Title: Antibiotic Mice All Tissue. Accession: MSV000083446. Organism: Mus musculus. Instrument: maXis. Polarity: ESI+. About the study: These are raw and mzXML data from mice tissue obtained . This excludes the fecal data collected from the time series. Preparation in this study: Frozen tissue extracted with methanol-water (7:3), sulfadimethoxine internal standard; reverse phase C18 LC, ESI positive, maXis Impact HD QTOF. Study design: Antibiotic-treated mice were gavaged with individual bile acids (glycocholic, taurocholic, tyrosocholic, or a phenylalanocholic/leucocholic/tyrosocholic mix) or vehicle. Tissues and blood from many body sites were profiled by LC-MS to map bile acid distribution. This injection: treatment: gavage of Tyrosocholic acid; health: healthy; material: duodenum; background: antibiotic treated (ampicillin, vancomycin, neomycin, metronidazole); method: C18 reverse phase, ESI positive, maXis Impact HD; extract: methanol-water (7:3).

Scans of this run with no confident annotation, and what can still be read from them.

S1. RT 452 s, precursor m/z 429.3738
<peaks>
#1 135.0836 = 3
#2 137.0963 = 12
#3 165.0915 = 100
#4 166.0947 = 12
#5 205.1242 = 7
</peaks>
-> Ion C29H49O2+, likely [M+H]+ of C29H48O2; structure open. Likely class: Prenol lipids. Confidence 0.84.
Structure candidates for C29H48O2 [M+H]+, most likely first: Cc1c(C)c2c(c(C)c1O)CCC(C)(C=CCC(C)CCCC(C)CCCC(C)C)O2, p=19%; Cc1c(C)c2c(c(C)c1O)CCC(C)(CCCC(C)CCCC(C)CCC1CC1C)O2, p=5%; C=C(C)C(CCC(C)CCCC(C)C)CCC1(C)CCc2c(C)c(O)c(C)c(C)c2O1, p=4%; CCCCCCCCCCCCCC=CCC1(C)CCc2c(C)c(O)c(C)c(C)c2O1, p=3%; not listed, p=69%
Fragment ions: 205.1242 = C13H17O2+; 165.0915 = C10H13O2+; 137.0963 = C9H13O+

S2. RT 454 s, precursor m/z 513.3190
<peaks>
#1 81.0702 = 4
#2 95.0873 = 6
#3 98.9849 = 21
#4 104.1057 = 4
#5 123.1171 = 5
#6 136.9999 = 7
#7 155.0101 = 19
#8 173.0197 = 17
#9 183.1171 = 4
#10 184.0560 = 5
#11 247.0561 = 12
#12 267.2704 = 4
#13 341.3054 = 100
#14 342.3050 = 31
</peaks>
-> Likely the lipid LPG 18:0 (C24H49O9P, [M+H]+). A better scan would help confirm this. Confidence 0.71.
Fragment ions: 341.3054 = C21H41O3+; 267.2704 = C18H35O+; 173.0197 = C3H10O6P+; 155.0101 = C3H8O5P+; 136.9999 = C3H6O4P+; 123.1171 = C9H15+; 98.9849 = H4O4P+; 95.0873 = C7H11+

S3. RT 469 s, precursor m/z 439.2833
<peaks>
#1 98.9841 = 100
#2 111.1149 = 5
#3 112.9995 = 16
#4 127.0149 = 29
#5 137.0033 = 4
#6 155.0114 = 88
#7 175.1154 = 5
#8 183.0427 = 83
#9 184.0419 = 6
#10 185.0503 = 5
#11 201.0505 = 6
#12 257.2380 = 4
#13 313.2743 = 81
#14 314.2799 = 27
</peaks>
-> Tentatively CCCCCCCCCCCCCCCC(=O)OCC(O)COP(=O)(O)OCC or a related isomer (C21H43O7P, [M+H]+). Likely class: Glycerophospholipids. Confidence 0.67.
Structure candidates for C21H43O7P [M+H]+, most likely first: CCCCCCCCCCCCCCCC(=O)OCC(O)COP(=O)(O)OCC, p=67%; CCCCCCCCCCCCCCCC(=O)OCC(O)COP(=O)(OC)OC, p=7%; not listed, p=26%
Fragment ions: 313.2743 = C19H37O3+; 201.0505 = C5H14O6P+; 127.0149 = C2H8O4P+; 112.9995 = CH6O4P+; 111.1149 = C8H15+; 98.9841 = H4O4P+

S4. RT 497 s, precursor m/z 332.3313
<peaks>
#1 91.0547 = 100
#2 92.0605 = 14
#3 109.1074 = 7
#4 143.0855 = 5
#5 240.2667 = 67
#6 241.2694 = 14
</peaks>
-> [M]+ of C23H42N; probably Benzyl-dimethyl-tetradecylammonium, CCCCCCCCCCCCCC[N+](C)(C)Cc1ccccc1 or a near isomer. Likely class: Benzene and substituted derivatives. A better scan would help confirm this. Confidence 0.90.
Structure candidates for C23H42N [M]+, most likely first: Benzyl-dimethyl-tetradecylammonium, CCCCCCCCCCCCCC[N+](C)(C)Cc1ccccc1, p=90%; not listed, p=10%
Fragment ions: 240.2667 = C16H34N+; 91.0547 = C7H7+

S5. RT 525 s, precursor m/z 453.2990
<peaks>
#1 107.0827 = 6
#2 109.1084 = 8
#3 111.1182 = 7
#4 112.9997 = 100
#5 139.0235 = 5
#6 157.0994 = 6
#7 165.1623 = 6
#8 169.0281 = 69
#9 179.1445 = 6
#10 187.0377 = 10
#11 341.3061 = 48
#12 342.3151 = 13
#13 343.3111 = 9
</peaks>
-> Tentatively CCCCCCCCCCCCCCCCCC(=O)OCC(O)COP(=O)(O)OC or a related isomer (C22H45O7P, [M+H]+). Likely class: Glycerophospholipids. Confidence 0.64.
Structure candidates for C22H45O7P [M+H]+, most likely first: CCCCCCCCCCCCCCCCCC(=O)OCC(O)COP(=O)(O)OC, p=64%; CCCCCCCCCCCCCCCCCC(=O)OC(CO)COP(=O)(O)OC (in silico), p=3%; not listed, p=33%
Fragment ions: 341.3061 = C21H41O3+; 179.1445 = C12H19O+; 165.1623 = C12H21+; 157.0994 = C12H13+; 112.9997 = CH6O4P+; 111.1182 = C8H15+

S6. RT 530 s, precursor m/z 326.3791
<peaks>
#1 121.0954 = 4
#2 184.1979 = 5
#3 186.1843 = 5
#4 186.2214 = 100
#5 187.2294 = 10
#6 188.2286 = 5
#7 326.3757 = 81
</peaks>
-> Tentatively Didecyl-dimethylammonium, CCCCCCCCCC[N+](C)(C)CCCCCCCCCC or a related isomer (C22H48N, [M]+). A better scan would help confirm this. Confidence 0.63.
Structure candidates for C22H48N [M]+, most likely first: Didecyl-dimethylammonium, CCCCCCCCCC[N+](C)(C)CCCCCCCCCC, p=63%; not listed, p=37%
Fragment ions: 326.3757 = C22H48N+ (precursor); 186.2214 = C12H28N+

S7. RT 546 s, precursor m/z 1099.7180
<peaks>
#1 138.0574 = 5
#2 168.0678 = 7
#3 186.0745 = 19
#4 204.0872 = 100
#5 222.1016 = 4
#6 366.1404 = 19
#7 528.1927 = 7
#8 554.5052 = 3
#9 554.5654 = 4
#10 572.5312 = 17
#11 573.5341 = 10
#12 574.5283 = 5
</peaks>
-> Ion formula probably C54H103N2O20+. Confidence 0.61.
Fragment ions: 366.1404 = C14H24NO10+; 204.0872 = C8H14NO5+; 186.0745 = C8H12NO4+

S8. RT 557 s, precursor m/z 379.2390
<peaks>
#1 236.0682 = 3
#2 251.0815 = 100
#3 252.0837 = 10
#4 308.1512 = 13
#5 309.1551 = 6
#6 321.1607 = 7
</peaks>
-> Tentatively 1,4-bis(pentylamino)anthracene-9,10-dione, CCCCCNc1ccc(NCCCCC)c2c1C(=O)c1ccccc1C2=O (C24H30N2O2, [M+H]+). Likely class: Anthracenes. Confidence 0.50.
Structure candidates for C24H30N2O2 [M+H]+, most likely first: 1,4-bis(pentylamino)anthracene-9,10-dione, CCCCCNc1ccc(NCCCCC)c2c1C(=O)c1ccccc1C2=O, p=50%; 1,4-bis(3-methylbutylamino)anthracene-9,10-dione, CC(C)CCNc1ccc(NCCC(C)C)c2c1C(=O)c1ccccc1C2=O, p=10%; not listed, p=40%
Fragment ions: 321.1607 = C20H21N2O2+; 251.0815 = C15H11N2O2+

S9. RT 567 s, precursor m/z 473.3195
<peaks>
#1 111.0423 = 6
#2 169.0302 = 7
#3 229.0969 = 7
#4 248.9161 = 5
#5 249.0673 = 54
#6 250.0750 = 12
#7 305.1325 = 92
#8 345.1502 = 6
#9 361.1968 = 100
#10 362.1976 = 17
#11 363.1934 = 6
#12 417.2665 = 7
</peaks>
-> Ion C29H46O3P+, likely [M+H]+ of C29H45O3P; structure open. Confidence 0.91.
Structure candidates for C29H45O3P [M+H]+, most likely first: CC(C)(C)c1ccc(OP(C)(=O)Oc2ccc(C(C)(C)C)cc2C(C)(C)C)c(C(C)(C)C)c1, p=25%; bis(2,4-ditert-butylphenyl) methyl phosphite, COP(Oc1ccc(C(C)(C)C)cc1C(C)(C)C)Oc1ccc(C(C)(C)C)cc1C(C)(C)C, p=14%; Cc1cc(C(C)(C)C)c(OP(O)Oc2ccc(C(C)(C)C)cc2C(C)(C)C)c(C(C)(C)C)c1, p=11%; not listed, p=50%
Fragment ions: 305.1325 = C17H22O3P+; 229.0969 = C11H18O3P+

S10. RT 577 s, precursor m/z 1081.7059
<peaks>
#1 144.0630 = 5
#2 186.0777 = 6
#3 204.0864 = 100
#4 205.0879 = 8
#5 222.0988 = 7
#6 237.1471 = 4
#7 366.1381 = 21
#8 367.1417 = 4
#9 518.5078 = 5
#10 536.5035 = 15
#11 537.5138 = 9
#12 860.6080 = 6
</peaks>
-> Tentatively GA2 t18:0/16:1, CCCCCCCCCC=CCCCCC(=O)NC(COC1OC(CO)C(OC2OC(CO)C(OC3OC(CO)C(O)C(O)C3NC(C)=O)C(O)C2O)C(O)C1O)C(O)C(O)CCCCCCCCCCCCCC or a related isomer (C54H100N2O19, [M+H]+). Confidence 0.51.
Fragment ions: 860.6080 = C46H86NO13+; 366.1381 = C14H24NO10+; 222.0988 = C8H16NO6+; 204.0864 = C8H14NO5+; 186.0777 = C8H12NO4+

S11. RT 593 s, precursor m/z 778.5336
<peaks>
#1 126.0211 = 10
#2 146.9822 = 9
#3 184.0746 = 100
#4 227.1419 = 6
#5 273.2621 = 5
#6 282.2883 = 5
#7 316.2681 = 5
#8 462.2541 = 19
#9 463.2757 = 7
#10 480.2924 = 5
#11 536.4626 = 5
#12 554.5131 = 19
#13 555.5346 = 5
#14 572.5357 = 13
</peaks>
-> Likely the lipid PC 36:6 (C44H76NO8P, [M+H]+). Confidence 0.74.
Fragment ions: 555.5346 = C35H71O4+; 554.5131 = C34H68NO4+; 463.2757 = C23H44O7P+; 146.9822 = C4H4O4P+

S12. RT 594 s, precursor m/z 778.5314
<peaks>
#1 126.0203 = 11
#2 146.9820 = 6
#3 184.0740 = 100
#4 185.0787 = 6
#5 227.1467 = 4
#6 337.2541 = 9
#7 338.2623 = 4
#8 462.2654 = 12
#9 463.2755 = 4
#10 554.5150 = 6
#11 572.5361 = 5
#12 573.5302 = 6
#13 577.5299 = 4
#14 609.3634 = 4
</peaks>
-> Ion C44H77NO8P+, likely [M+H]+ of C44H76NO8P; structure open. Likely class: Glycerophospholipids. Confidence 0.76.
Fragment ions: 554.5150 = C34H68NO4+; 462.2654 = C22H41NO7P+

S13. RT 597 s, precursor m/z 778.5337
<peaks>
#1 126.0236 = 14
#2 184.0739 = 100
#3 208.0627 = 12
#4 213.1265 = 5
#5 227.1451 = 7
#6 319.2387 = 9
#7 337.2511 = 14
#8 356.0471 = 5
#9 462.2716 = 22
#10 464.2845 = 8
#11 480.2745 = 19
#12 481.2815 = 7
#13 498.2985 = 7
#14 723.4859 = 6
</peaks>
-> Ion C44H77NO8P+, likely [M+H]+ of C44H76NO8P; structure open. Confidence 0.76.
Fragment ions: 498.2985 = C26H45NO6P+; 480.2745 = C22H43NO8P+; 462.2716 = C26H41NO4P+; 227.1451 = C16H19O+

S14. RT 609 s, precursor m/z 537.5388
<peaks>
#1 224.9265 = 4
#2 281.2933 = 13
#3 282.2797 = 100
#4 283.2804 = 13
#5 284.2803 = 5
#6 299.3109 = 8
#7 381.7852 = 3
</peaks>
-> Tentatively N-[2-(hexadecanoylamino)ethyl]hexadecanamide, CCCCCCCCCCCCCCCC(=O)NCCNC(=O)CCCCCCCCCCCCCCC or a related isomer (C34H68N2O2, [M+H]+). Likely class: Fatty Acyls. Confidence 0.68.
Structure candidates for C34H68N2O2 [M+H]+, most likely first: N-[2-(hexadecanoylamino)ethyl]hexadecanamide, CCCCCCCCCCCCCCCC(=O)NCCNC(=O)CCCCCCCCCCCCCCC, p=68%; not listed, p=32%
Fragment ions: 282.2797 = C18H36NO+; 281.2933 = C18H37N2+

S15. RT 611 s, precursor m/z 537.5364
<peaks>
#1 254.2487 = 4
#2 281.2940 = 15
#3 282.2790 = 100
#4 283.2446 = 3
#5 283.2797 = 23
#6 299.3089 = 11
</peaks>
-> Tentatively N-[2-(hexadecanoylamino)ethyl]hexadecanamide, CCCCCCCCCCCCCCCC(=O)NCCNC(=O)CCCCCCCCCCCCCCC or a related isomer (C34H68N2O2, [M+H]+). Likely class: Fatty Acyls. Confidence 0.67.
Structure candidates for C34H68N2O2 [M+H]+, most likely first: N-[2-(hexadecanoylamino)ethyl]hexadecanamide, CCCCCCCCCCCCCCCC(=O)NCCNC(=O)CCCCCCCCCCCCCCC, p=67%; not listed, p=33%
Fragment ions: 282.2790 = C18H36NO+; 281.2940 = C18H37N2+

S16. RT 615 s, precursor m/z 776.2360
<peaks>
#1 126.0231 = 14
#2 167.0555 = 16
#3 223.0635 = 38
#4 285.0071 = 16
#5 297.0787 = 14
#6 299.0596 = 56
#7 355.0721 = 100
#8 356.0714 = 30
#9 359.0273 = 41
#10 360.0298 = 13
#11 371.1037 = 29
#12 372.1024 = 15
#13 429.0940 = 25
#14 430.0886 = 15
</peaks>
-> Likely siloxane background ion. Confidence 0.95.

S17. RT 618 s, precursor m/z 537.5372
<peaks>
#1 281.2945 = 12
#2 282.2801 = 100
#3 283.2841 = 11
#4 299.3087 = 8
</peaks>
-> Tentatively N-[2-(hexadecanoylamino)ethyl]hexadecanamide, CCCCCCCCCCCCCCCC(=O)NCCNC(=O)CCCCCCCCCCCCCCC or a related isomer (C34H68N2O2, [M+H]+). Likely class: Fatty Acyls. Confidence 0.68.
Structure candidates for C34H68N2O2 [M+H]+, most likely first: N-[2-(hexadecanoylamino)ethyl]hexadecanamide, CCCCCCCCCCCCCCCC(=O)NCCNC(=O)CCCCCCCCCCCCCCC, p=68%; not listed, p=32%
Fragment ions: 299.3087 = C18H39N2O+; 282.2801 = C18H36NO+; 281.2945 = C18H37N2+

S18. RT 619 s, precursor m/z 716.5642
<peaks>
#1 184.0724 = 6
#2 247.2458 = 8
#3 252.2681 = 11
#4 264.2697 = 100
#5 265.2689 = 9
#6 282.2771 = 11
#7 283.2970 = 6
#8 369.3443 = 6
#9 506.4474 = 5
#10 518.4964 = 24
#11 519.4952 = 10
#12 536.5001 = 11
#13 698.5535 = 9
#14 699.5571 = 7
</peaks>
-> Tentatively the lipid HexCer 34:1;O3 (C40H77NO9, [M+H]+). Confidence 0.69.
Fragment ions: 698.5535 = C40H76NO8+; 536.5001 = C34H66NO3+; 519.4952 = C38H63+; 518.4964 = C34H64NO2+; 283.2970 = C19H39O+; 282.2771 = C18H36NO+; 264.2697 = C18H34N+; 252.2681 = C17H34N+

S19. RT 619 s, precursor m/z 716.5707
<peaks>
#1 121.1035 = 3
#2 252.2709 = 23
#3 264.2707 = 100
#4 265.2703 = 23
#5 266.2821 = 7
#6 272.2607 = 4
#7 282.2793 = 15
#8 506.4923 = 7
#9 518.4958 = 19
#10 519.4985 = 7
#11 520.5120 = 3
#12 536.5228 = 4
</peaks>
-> Likely the lipid HexCer 34:1;O3 (C40H77NO9, [M+H]+). Confidence 0.70.
Fragment ions: 518.4958 = C34H64NO2+; 506.4923 = C33H64NO2+; 282.2793 = C18H36NO+; 272.2607 = C16H34NO2+; 266.2821 = C18H36N+; 264.2707 = C18H34N+; 252.2709 = C17H34N+

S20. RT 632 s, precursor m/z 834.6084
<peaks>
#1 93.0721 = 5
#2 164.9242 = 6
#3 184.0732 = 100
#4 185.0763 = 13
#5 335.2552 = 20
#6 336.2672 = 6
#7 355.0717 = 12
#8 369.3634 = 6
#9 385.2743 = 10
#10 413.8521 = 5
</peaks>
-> Ion C48H85NO8P+, likely [M+H]+ of C48H84NO8P; structure open. Confidence 0.72.
Fragment ions: 335.2552 = C21H35O3+

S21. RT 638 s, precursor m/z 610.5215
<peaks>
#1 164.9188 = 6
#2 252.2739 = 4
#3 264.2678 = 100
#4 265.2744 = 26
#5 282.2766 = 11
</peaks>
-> Likely the lipid Cer 40:7;O2 (C40H67NO3, [M+H]+). Confidence 0.79.
Fragment ions: 282.2766 = C18H36NO+; 264.2678 = C18H34N+

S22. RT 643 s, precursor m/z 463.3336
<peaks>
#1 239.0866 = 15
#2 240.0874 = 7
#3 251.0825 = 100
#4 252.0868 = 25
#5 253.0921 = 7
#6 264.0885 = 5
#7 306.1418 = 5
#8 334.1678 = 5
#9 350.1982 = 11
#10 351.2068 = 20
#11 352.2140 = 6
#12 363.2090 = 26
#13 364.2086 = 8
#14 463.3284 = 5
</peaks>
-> Ion C30H43N2O2+, likely [M+H]+ of C30H42N2O2; structure open. Likely class: Anthracenes. Confidence 0.89.
Structure candidates for C30H42N2O2 [M+H]+, most likely first: 1,4-bis(2-ethylhexylamino)anthracene-9,10-dione, CCCCC(CC)CNc1ccc(NCC(CC)CCCC)c2c1C(=O)c1ccccc1C2=O, p=18%; 1,4-bis(octylamino)anthracene-9,10-dione, CCCCCCCCNc1ccc(NCCCCCCCC)c2c1C(=O)c1ccccc1C2=O, p=15%; not listed, p=67%
Fragment ions: 463.3284 = C30H43N2O2+ (precursor); 363.2090 = C23H27N2O2+; 351.2068 = C22H27N2O2+; 239.0866 = C19H11+

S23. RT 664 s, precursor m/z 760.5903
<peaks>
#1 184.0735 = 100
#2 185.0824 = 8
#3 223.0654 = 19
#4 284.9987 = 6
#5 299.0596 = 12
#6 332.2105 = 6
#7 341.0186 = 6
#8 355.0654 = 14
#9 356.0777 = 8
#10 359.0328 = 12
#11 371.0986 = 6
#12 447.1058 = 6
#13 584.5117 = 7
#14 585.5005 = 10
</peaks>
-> Ion C42H83NO8P+, likely [M+H]+ of C42H82NO8P; structure open. Confidence 0.80.
Fragment ions: 585.5005 = C35H70O4P+; 584.5117 = C35H71NO3P+; 185.0824 = C9H13O4+

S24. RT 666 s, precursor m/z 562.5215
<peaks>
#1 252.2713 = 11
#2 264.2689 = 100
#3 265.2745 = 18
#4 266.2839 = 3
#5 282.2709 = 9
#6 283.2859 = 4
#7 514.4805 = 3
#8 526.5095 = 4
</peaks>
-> Tentatively the lipid Cer 36:3;O2 (C36H67NO3, [M+H]+). Confidence 0.55.
Fragment ions: 264.2689 = C18H34N+

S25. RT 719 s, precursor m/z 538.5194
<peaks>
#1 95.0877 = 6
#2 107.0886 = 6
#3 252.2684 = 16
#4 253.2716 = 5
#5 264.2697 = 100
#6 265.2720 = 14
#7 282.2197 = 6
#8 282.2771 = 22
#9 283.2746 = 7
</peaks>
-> Tentatively the lipid Cer 34:1;O2 (C34H67NO3, [M+H]+). A better scan would help confirm this. Confidence 0.68.
Fragment ions: 282.2771 = C18H36NO+; 264.2697 = C18H34N+; 252.2684 = C17H34N+

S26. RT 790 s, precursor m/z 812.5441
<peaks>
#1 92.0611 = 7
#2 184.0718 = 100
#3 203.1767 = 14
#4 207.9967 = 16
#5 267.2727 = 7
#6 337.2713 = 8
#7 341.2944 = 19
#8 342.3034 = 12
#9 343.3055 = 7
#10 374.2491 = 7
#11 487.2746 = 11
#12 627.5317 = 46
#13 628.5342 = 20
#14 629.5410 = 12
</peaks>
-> Ion C44H79NO10P+, likely [M+H]+ of C44H78NO10P; structure open. Likely class: Glycerophospholipids. Confidence 0.93.
Fragment ions: 337.2713 = C21H37O3+; 203.1767 = C15H23+; 184.0718 = C5H15NO4P+

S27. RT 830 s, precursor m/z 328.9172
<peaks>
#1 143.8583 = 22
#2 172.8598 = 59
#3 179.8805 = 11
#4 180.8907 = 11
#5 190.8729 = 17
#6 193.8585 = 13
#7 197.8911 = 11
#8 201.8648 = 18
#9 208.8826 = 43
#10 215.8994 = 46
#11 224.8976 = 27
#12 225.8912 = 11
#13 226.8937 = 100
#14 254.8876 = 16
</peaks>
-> Likely inorganic or metal-containing ion. Confidence 0.80.
